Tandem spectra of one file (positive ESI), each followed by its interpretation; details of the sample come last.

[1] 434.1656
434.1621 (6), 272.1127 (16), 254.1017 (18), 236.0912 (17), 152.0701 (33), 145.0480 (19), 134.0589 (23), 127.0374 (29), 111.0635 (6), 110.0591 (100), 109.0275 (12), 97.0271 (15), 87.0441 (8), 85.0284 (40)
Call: Neutral losses: C6H10O5 to 272.1127, C6H12O6 to 254.1017, C12H20O10 to 110.0591. Low-mass fragments fit 152.0701 C8H10NO2+, 87.0441 C4H7O2+, 85.0284 C4H5O2+. Formula: undetermined. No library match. RT 0.4 min.

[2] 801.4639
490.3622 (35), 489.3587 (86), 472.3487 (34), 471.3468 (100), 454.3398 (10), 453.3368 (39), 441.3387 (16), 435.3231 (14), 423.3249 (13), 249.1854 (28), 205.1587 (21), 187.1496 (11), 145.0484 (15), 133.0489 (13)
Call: Ion formula probably C41H69O15+. RT 4.0 min.
Annotated peaks: m/z 489.3587 C30H49O5+ | m/z 471.3468 C30H47O4+ | m/z 453.3368 C30H45O3+ | m/z 423.3249 C29H43O2+ | m/z 249.1854 C16H25O2+ | m/z 205.1587 C14H21O+ | m/z 133.0489 C5H9O4+

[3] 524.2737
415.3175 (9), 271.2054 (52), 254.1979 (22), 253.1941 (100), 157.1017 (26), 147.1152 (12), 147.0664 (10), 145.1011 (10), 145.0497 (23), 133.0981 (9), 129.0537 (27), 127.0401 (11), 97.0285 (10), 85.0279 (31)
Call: Low-mass fragments fit 157.1017 C12H13+, 147.0664 C7H7N4+, 145.1011 C11H13+, 145.0497 C6H9O4+, 97.0285 C5H5O2+, 85.0279 C4H5O2+. Formula: undetermined. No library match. RT 4.6 min.

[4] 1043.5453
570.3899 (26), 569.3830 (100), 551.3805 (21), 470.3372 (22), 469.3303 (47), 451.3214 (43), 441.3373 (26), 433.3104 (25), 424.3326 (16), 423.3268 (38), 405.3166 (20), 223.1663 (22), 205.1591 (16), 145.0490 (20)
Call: Ion formula probably C52H83O21+. RT 5.5 min.
Annotated peaks: m/z 470.3372 C30H46O4+• | m/z 469.3303 C30H45O4+ | m/z 451.3214 C30H43O3+ | m/z 441.3373 C29H45O3+ | m/z 433.3104 C30H41O2+ | m/z 423.3268 C29H43O2+ | m/z 205.1591 C14H21O+ | m/z 145.0490 C6H9O4+

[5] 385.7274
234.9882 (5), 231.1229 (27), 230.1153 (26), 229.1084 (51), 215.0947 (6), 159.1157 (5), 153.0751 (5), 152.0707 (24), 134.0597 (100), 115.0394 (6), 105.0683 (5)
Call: Low-mass fragments fit 152.0707 C8H10NO2+, 115.0394 C5H7O3+. Formula: undetermined. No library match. RT 5.8 min.

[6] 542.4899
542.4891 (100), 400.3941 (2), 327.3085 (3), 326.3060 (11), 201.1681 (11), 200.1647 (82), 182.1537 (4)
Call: Ion formula probably C31H64N3O4+. RT 7.5 min.
Annotated peaks: m/z 542.4891 C31H64N3O4+ precursor | m/z 326.3060 C20H40NO2+ | m/z 200.1647 C11H22NO2+ | m/z 182.1537 C11H20NO+

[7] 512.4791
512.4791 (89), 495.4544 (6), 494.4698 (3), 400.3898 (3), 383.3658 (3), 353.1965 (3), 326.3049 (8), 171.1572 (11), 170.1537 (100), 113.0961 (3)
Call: Ion formula probably C30H62N3O3+. RT 7.6 min.
Annotated peaks: m/z 512.4791 C30H62N3O3+ precursor | m/z 326.3049 C20H40NO2+ | m/z 170.1537 C10H20NO+

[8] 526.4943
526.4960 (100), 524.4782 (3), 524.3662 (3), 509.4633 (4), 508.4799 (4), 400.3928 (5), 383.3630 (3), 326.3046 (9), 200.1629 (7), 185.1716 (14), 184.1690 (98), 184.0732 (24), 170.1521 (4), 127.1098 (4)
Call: Ion formula probably C31H64N3O3+. This scan alone may not settle the call. RT 7.8 min.
Annotated peaks: m/z 526.4960 C31H64N3O3+ precursor | m/z 400.3928 C28H50N+ | m/z 326.3046 C20H40NO2+ | m/z 184.1690 C11H22NO+

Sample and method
Source given for the study: food metagenome
Instrument: maXis
Setting: solid material, frozen
Extract: ethanol-water (19:1)
Method: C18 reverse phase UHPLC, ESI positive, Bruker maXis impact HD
Food category: food_source_plant
Material: Oats_raw
Title: GFOP - Food - Beverage - Data set 1
